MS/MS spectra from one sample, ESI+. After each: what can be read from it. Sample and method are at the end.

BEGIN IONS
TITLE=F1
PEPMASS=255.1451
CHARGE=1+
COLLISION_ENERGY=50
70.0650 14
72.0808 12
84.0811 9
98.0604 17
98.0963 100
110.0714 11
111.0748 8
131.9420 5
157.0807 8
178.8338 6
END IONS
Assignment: Likely Pimonidazole, O=[N+]([O-])c1nccn1CC(O)CN1CCCCC1 (C11H18N4O3, [M+H]+). Likely class: Carboxylic acids and derivatives. Retention time: 11.3 min.
Possible structures for C11H18N4O3 [M+H]+ (probability): Pimonidazole, O=[N+]([O-])c1nccn1CC(O)CN1CCCCC1 0.78 | other 0.22
Fragment ions: m/z 70.0650 C4H8N+ | m/z 72.0808 C4H10N+ | m/z 84.0811 C5H10N+ tetrahydropyridinium (piperidine type) | m/z 98.0604 C5H8NO+ | m/z 98.0963 C6H12N+ (piece *CN1CCCCC1) | m/z 110.0714 C5H8N3+

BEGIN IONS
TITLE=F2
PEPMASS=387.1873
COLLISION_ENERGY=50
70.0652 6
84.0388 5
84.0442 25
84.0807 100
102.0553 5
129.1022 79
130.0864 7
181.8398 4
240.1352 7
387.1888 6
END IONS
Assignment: Likely formula C16H28N4O8 ([M+H-H2O]+, ion C16H27N4O7+). Retention time: 11.3 min.
Possible structures (probability): NCCCCC(NC(=O)C1CCC(=O)N1)C(=O)NC(CCC(=O)O)C(=O)O as [M+H]+ (in silico) 0.07 | PyroGlu-Glu-Lys, NCCCCC(NC(=O)C(CCC(=O)O)NC(=O)C1CCC(=O)N1)C(=O)O as [M+H]+ 0.04 | Glu-Lys-Glu, NCCCCC(NC(=O)C(N)CCC(=O)O)C(=O)NC(CCC(=O)O)C(=O)O as [M+H-H2O]+ 0.03 | other 0.86
Fragment ions: m/z 70.0652 C4H8N+ | m/z 84.0442 C4H6NO+ | m/z 84.0807 C5H10N+ | m/z 102.0553 C4H8NO2+ | m/z 129.1022 C6H13N2O+ | m/z 130.0864 C6H12NO2+ | m/z 387.1888 C16H27N4O7+ (precursor)

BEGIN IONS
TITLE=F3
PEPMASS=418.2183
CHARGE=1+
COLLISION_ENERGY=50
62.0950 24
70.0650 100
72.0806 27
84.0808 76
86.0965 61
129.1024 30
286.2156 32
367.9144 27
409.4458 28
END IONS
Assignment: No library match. Candidate ion formulas, none certain: C18H32N3O8+ 0.31. Small ions: 129.1024 C6H13N2O+, 86.0965 C5H12N+, 84.0808 C5H10N+, 72.0806 C4H10N+, 70.0650 C4H8N+. Commonly read as 86.0965 (leucine or isoleucine immonium), 84.0808 (lysine or pipecolate immonium), 70.0650 (proline immonium), though other structures fit. Retention time: 11.3 min.

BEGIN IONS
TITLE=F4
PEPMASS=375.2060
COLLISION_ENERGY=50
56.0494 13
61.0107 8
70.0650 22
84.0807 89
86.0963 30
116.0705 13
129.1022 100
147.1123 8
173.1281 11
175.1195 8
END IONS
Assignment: Likely formula C16H30N4O4S ([M+H]+, ion C16H31N4O4S+). Likely class: Carboxylic acids and derivatives. This scan alone may not settle the call. Retention time: 11.3 min.
Possible structures for C16H30N4O4S [M+H]+ (probability): Met-Lys-Pro, CSCCC(N)C(=O)NC(CCCCN)C(=O)N1CCCC1C(=O)O 0.39 | other 0.61
Fragment ions: m/z 56.0494 C3H6N+ | m/z 61.0107 C2H5S+ | m/z 70.0650 C4H8N+ | m/z 84.0807 C5H10N+ | m/z 86.0963 C5H12N+ | m/z 116.0705 C5H10NO2+ | m/z 129.1022 C6H13N2O+ | m/z 147.1123 C6H15N2O2+ | m/z 173.1281 C8H17N2O2+ | m/z 175.1195 C6H15N4O2+

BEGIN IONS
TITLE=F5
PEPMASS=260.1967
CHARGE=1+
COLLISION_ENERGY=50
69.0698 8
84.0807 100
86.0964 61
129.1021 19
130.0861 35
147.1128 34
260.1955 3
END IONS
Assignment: [M+H]+ of C12H25N3O3; a weak lead is H-Lys-Leu-OH, CC(C)CC(NC(=O)C(N)CCCCN)C(=O)O or something close to it. Likely class: Carboxylic acids and derivatives. Retention time: 11.3 min.
Possible structures for C12H25N3O3 [M+H]+ (probability): H-Lys-Leu-OH, CC(C)CC(NC(=O)C(N)CCCCN)C(=O)O 0.56 | Lysyl-Isoleucine, CCC(C)C(NC(=O)C(N)CCCCN)C(=O)O 0.04 | other 0.40
Fragment ions: m/z 69.0698 C5H9+ | m/z 84.0807 C5H10N+ | m/z 86.0964 C5H12N+ | m/z 129.1021 C6H13N2O+ | m/z 130.0861 C6H12NO2+ | m/z 147.1128 C6H15N2O2+ | m/z 260.1955 C12H26N3O3+ (precursor)

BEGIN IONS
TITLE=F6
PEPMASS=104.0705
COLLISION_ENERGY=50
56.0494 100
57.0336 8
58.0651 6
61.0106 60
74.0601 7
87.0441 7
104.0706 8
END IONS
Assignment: Likely formula C4H9NO2 ([M+H]+, ion C4H10NO2+). Retention time: 11.3 min.
Possible structures for C4H9NO2 [M+H]+ (probability): (3-aminooxetan-3-yl)methanol, NC1(CO)COC1 0.11 | other 0.89
Fragment ions: m/z 56.0494 C3H6N+ (loss of CH4O2) | m/z 57.0336 C3H5O+ (loss of CH5NO) | m/z 58.0651 C3H8N+ (loss of CH2O2) | m/z 74.0601 C3H8NO+ (loss of CH2O) | m/z 87.0441 C4H7O2+ (loss of NH3) | m/z 104.0706 C4H10NO2+ (precursor)

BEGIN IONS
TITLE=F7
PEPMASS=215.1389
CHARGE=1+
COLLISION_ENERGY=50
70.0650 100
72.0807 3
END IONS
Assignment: Likely H-Pro-Val-OH, CC(C)C(NC(=O)C1CCCN1)C(=O)O or a close isomer (C10H18N2O3, [M+H]+). Likely class: Carboxylic acids and derivatives. Retention time: 11.3 min.
Possible structures for C10H18N2O3 [M+H]+ (probability): H-Pro-Val-OH, CC(C)C(NC(=O)C1CCCN1)C(=O)O 0.78 | other 0.22
Fragment ions: m/z 70.0650 C4H8N+

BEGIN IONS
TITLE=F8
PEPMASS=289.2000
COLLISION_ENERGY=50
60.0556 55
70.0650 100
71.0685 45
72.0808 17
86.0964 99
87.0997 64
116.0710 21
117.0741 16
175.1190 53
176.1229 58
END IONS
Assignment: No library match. No formula scored well. Small ions: 86.0964 C5H12N+, 72.0808 C4H10N+, 70.0650 C4H8N+. Commonly read as 86.0964 (leucine or isoleucine immonium), 70.0650 (proline immonium), though other structures fit. The spectrum may be mixed. Retention time: 11.3 min.

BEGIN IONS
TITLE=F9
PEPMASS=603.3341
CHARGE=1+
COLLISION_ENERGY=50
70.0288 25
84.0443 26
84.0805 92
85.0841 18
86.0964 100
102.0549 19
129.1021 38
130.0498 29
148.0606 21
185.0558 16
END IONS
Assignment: Likely formula C26H46N6O10 ([M+H]+, ion C26H47N6O10+). Retention time: 11.3 min.
Fragment ions: m/z 70.0288 C3H4NO+ | m/z 84.0443 C4H6NO+ | m/z 84.0805 C5H10N+ | m/z 86.0964 C5H12N+ | m/z 102.0549 C4H8NO2+ | m/z 129.1021 C6H13N2O+ | m/z 130.0498 C5H8NO3+ | m/z 148.0606 C5H10NO4+ | m/z 185.0558 C7H9N2O4+

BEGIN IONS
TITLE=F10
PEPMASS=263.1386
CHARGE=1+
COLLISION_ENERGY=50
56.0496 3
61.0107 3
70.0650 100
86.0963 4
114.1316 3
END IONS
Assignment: Likely formula C14H18N2O3 ([M+H]+, ion C14H19N2O3+). This scan alone may not settle the call. Retention time: 11.3 min.
Fragment ions: m/z 70.0650 C4H8N+ | m/z 86.0963 C5H12N+

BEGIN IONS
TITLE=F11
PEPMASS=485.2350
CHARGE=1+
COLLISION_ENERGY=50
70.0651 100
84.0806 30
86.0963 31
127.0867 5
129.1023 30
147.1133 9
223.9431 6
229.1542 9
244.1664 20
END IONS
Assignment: Ion formula C20H33N6O8+; adduct and structure open. Likely class: Polypeptides. This scan alone may not settle the call. Retention time: 11.3 min.
Fragment ions: m/z 70.0651 C4H8N+ | m/z 84.0806 C5H10N+ | m/z 86.0963 C5H12N+ | m/z 127.0867 C6H11N2O+ | m/z 129.1023 C6H13N2O+ | m/z 147.1133 C6H15N2O2+ | m/z 229.1542 C11H21N2O3+

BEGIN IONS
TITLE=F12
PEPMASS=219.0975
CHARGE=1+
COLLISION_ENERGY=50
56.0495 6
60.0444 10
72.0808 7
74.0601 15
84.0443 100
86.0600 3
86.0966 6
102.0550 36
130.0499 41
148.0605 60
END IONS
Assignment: [M+H]+ of C8H14N2O5; a weak lead is Alanine glutamate, CC(N)C(=O)NC(CCC(=O)O)C(=O)O or something close to it. Likely class: Carboxylic acids and derivatives. Retention time: 11.3 min.
Possible structures for C8H14N2O5 [M+H]+ (probability): Alanine glutamate, CC(N)C(=O)NC(CCC(=O)O)C(=O)O 0.68 | other 0.32
Fragment ions: m/z 56.0495 C3H6N+ | m/z 60.0444 C2H6NO+ | m/z 72.0808 C4H10N+ | m/z 74.0601 C3H8NO+ | m/z 84.0443 C4H6NO+ | m/z 86.0966 C5H12N+ | m/z 102.0550 C4H8NO2+ | m/z 130.0499 C5H8NO3+ (loss of C3H7NO2) | m/z 148.0605 C5H10NO4+ (loss of C3H5NO)

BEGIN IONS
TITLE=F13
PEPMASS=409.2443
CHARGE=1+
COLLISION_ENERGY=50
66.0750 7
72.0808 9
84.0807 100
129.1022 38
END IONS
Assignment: [M+H]+ of C20H32N4O5; a weak lead is Lys-Val-Tyr, CC(C)C(NC(=O)C(N)CCCCN)C(=O)NC(Cc1ccc(O)cc1)C(=O)O or something close to it. Retention time: 11.3 min.
Possible structures for C20H32N4O5 [M+H]+ (probability): Lys-Val-Tyr, CC(C)C(NC(=O)C(N)CCCCN)C(=O)NC(Cc1ccc(O)cc1)C(=O)O 0.69 | other 0.31
Fragment ions: m/z 72.0808 C4H10N+ | m/z 84.0807 C5H10N+ | m/z 129.1022 C6H13N2O+

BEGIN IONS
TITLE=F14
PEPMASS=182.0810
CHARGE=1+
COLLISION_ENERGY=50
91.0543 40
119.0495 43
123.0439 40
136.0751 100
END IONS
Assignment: [M+H]+ of C9H11NO3; a weak lead is Tyrosine, NC(Cc1ccc(O)cc1)C(=O)O or something close to it. Retention time: 11.4 min.
Possible structures for C9H11NO3 [M+H]+ (probability): Tyrosine, NC(Cc1ccc(O)cc1)C(=O)O 0.43 | o-Tyrosine, NC(Cc1ccccc1O)C(=O)O 0.03 | 3-Hydroxyphenylalanine, NC(Cc1cccc(O)c1)C(=O)O 0.03 | other 0.51
Fragment ions: m/z 91.0543 C7H7+ (loss of C2H5NO3) | m/z 119.0495 C8H7O+ (loss of CH5NO2) | m/z 123.0439 C7H7O2+ (loss of C2H5NO) | m/z 136.0751 C8H10NO+ (loss of CH2O2)

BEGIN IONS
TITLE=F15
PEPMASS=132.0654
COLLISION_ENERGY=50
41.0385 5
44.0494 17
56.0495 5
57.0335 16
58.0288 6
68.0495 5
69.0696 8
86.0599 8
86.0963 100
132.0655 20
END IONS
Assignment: Ion formula C5H10NO3+; adduct and structure open. Some main peaks are unassigned, so the spectrum may be mixed. The spectrum may be mixed. Retention time: 11.3 min.

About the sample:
Species: Escherichia coli
Instrument: Thermo Orbitrap Exploris 240
Time: 4 h
Material: culture supernatant
Strain: clinical isolate
Dose: 4x MIC
Data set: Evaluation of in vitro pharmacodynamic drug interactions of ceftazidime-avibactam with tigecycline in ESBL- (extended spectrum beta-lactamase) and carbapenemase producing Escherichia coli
